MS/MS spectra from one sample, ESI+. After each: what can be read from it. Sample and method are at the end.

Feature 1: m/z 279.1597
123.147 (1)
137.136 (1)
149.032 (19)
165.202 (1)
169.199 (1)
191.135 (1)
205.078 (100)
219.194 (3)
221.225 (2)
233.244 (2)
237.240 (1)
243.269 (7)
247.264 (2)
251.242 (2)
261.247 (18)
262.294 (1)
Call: Best ion formula, uncertain: C16H23O4+. Some main peaks are unassigned, so the spectrum may be mixed. Retention 6.4 min.

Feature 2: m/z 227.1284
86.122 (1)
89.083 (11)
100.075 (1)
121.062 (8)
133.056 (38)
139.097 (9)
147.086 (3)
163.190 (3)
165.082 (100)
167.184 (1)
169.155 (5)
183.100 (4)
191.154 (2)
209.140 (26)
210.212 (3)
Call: The ion is C12H19O4+. This scan alone may not settle the call. Some main peaks are unassigned, so the spectrum may be mixed. Retention 6.4 min.

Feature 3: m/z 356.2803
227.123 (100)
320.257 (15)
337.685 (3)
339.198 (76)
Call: Best ion formula, uncertain: C20H38NO4+. Some main peaks are unassigned, so the spectrum may be mixed. Retention 6.4 min.

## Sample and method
Acquired on: LTQ Velos ETD
This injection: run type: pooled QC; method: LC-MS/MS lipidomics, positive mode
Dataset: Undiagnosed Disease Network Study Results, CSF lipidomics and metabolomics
